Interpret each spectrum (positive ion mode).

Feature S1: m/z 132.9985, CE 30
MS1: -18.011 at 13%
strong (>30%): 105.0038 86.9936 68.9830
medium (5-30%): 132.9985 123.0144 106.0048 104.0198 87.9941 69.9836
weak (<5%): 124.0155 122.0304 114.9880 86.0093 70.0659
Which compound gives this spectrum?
Reads as magnesium adduct ion (MgC2H5O5+). (p = 0.97). Observed at 0.7 min.

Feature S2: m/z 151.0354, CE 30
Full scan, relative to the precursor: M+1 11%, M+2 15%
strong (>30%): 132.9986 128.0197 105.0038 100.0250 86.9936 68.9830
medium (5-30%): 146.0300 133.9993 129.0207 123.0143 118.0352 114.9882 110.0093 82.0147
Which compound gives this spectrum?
Reads as magnesium adduct ion (MgC5H7N2O2+). (p = 0.75). Observed at 0.7 min.

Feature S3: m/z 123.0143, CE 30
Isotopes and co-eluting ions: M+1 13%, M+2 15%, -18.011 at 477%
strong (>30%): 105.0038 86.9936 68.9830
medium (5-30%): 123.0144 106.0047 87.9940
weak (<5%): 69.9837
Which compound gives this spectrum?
Reads as magnesium adduct ion (MgCH7O5+). (p = 0.62). Observed at 0.7 min.

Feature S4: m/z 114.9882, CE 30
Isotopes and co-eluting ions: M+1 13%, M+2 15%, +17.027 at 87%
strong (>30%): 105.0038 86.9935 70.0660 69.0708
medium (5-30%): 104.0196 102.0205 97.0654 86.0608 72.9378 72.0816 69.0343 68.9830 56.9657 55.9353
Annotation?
Unknown. Observed at 0.7 min.

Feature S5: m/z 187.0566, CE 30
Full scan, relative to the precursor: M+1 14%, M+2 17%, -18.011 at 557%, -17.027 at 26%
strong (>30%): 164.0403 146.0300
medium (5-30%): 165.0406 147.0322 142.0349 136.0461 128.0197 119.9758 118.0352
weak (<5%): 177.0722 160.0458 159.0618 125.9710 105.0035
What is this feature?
Reads as magnesium adduct ion (MgC5H11N2O4+). (p = 0.79). Observed at 0.7 min.

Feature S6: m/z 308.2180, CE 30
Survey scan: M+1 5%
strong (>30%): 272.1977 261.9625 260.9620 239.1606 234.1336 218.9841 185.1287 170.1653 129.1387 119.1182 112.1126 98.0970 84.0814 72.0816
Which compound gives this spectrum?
Fragments with one fitting formula: 170.1653 C9H20N3+, 129.1387 C7H17N2+, 119.1182 C5H15N2O+, 112.1126 C7H14N+, 98.0970 C6H12N+, 84.0814 C5H10N+, 72.0816 C4H10N+. Often a marker: 84.0814 (lysine or pipecolate immonium); isomers are possible. Observed at 0.7 min.

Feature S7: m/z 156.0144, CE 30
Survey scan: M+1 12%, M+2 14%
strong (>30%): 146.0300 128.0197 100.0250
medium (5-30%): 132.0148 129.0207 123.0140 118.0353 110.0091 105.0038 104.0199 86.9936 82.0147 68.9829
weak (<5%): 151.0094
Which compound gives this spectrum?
Reads as magnesium adduct ion (MgC4H6NO4+). (p = 0.95). Observed at 0.7 min.

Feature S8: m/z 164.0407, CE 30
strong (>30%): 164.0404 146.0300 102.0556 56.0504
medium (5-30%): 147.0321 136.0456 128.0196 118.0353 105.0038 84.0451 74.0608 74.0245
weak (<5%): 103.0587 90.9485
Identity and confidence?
Unknown. The spectrum may be mixed. Observed at 0.7 min.

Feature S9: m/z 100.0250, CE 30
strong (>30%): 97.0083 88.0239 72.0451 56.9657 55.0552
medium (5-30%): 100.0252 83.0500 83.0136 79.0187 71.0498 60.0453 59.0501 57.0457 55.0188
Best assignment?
Unassigned. The spectrum may be mixed. Observed at 0.7 min.

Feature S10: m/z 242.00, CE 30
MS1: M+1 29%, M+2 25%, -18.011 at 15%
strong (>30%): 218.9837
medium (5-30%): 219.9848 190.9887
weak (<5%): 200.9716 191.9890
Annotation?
Likely inorganic or metal-containing ion. (p = 0.80). Observed at 0.7 min.

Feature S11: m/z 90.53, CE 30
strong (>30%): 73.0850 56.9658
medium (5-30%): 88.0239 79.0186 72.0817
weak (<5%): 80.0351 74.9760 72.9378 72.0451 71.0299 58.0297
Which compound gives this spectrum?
No annotation. Observed at 0.7 min.

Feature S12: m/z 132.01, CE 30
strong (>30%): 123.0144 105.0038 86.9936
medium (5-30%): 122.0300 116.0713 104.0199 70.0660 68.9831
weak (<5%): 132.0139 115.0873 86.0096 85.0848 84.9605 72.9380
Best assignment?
No confident match or formula. Observed at 0.7 min.

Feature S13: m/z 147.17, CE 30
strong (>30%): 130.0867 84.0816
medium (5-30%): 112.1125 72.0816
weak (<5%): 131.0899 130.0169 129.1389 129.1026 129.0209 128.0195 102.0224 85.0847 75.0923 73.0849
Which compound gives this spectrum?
Unassigned. The spectrum may be mixed. Observed at 0.7 min.

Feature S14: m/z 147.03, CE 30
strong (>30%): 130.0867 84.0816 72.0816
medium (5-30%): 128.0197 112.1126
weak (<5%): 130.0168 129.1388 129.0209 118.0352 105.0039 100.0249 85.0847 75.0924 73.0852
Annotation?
Unassigned. The spectrum may be mixed. Observed at 0.7 min.

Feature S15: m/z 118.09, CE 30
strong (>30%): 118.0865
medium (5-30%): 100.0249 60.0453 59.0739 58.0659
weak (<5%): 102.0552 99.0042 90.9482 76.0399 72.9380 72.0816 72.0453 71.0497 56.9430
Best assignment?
Unassigned. Observed at 0.7 min.

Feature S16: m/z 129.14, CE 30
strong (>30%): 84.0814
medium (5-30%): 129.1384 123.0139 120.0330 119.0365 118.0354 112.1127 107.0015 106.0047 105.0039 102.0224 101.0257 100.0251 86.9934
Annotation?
Fragments with one fitting formula: 112.1127 C7H14N+, 84.0814 C5H10N+. Often a marker: 84.0814 (lysine or pipecolate immonium); isomers are possible. The spectrum may be mixed. Observed at 0.7 min.

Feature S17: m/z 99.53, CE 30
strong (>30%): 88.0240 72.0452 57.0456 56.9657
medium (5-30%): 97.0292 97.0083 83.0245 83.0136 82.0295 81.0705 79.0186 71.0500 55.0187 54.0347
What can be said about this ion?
No confident match or formula. The spectrum may be mixed. Observed at 0.7 min.

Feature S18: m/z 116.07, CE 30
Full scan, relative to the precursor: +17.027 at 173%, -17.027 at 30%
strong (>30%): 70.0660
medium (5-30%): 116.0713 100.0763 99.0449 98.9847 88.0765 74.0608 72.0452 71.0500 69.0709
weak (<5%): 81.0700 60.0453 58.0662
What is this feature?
Fragments with one fitting formula: 99.0449 C5H7O2+, 88.0765 C4H10NO+, 74.0608 C3H8NO+, 72.0452 C3H6NO+, 71.0500 C4H7O+, 70.0660 C4H8N+, 69.0709 C5H9+. Often a marker: 70.0660 (proline immonium); isomers are possible. Observed at 0.7 min.

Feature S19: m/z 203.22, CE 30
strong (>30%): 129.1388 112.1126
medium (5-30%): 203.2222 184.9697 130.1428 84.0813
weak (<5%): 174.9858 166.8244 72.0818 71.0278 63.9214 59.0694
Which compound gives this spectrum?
Unknown. Observed at 0.7 min.

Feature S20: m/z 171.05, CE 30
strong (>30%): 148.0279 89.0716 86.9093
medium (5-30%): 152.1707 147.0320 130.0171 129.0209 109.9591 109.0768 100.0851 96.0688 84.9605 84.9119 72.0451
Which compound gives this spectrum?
Fragments with one fitting formula: 72.0451 C3H6NO+. Observed at 0.7 min.

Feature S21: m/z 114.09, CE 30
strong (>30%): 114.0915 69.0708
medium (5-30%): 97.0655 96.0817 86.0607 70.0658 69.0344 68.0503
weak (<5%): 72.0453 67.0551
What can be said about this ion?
Fragments with one fitting formula: 70.0658 C4H8N+, 68.0503 C4H6N+. Often a marker: 70.0658 (proline immonium); isomers are possible. Observed at 0.7 min.

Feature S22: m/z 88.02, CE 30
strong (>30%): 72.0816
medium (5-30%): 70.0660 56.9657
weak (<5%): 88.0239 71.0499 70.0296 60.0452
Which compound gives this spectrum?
No confident match or formula. Observed at 0.7 min.

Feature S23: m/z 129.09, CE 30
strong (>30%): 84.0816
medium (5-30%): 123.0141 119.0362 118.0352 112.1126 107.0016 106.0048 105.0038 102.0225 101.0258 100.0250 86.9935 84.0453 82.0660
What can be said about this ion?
Fragments with one fitting formula: 84.0816 C5H10N+, 84.0453 C4H6NO+, 82.0660 C5H8N+. Often a marker: 84.0816 (lysine or pipecolate immonium); isomers are possible. The spectrum may be mixed. Observed at 0.7 min.

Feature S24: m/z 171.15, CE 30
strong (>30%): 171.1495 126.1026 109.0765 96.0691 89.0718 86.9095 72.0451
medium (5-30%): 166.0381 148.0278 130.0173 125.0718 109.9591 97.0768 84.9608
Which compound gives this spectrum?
Fragments with one fitting formula: 97.0768 C5H9N2+, 89.0718 C3H9N2O+, 72.0451 C3H6NO+. The spectrum may be mixed. Observed at 0.7 min.

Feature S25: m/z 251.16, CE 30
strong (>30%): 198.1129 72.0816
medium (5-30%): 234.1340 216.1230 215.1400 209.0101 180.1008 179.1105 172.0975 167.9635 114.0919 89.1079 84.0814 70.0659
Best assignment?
Fragments with one fitting formula: 89.1079 C4H13N2+, 84.0814 C5H10N+, 72.0816 C4H10N+, 70.0659 C4H8N+. The spectrum may be mixed. Observed at 0.8 min.

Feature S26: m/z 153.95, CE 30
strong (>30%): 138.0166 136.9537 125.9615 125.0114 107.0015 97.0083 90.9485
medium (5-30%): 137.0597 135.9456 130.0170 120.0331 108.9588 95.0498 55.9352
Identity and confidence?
Not annotated. Observed at 0.8 min.

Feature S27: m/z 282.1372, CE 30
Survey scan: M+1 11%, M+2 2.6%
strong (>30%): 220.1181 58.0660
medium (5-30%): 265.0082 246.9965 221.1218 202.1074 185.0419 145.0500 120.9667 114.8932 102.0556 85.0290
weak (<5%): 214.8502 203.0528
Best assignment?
Fragments with one fitting formula: 102.0556 C4H8NO2+, 58.0660 C3H8N+. Observed at 0.8 min.

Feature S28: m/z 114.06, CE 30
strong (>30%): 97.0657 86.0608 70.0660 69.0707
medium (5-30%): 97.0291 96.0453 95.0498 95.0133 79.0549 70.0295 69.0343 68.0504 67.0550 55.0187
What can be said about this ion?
Not annotated. Observed at 0.8 min.

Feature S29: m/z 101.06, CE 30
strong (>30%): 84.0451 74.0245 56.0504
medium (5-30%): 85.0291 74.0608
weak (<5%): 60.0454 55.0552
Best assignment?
Fragments with one fitting formula: 85.0291 C4H5O2+, 56.0504 C3H6N+. The spectrum may be mixed. Observed at 0.8 min.

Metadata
Organism: Zea mays
Acquired on: Thermo Q Exactive Orbitrap
This injection: method: positive mode; time: 16 days after pollination; treatment: control temperature (normal day / normal night); material: Maize kernel; chromatography: Reversed phase; ACE Excel 2 C18-PFP (100 x 2.1mm, 2um)
Dataset: 2014 Biotron Experiment Metabolites
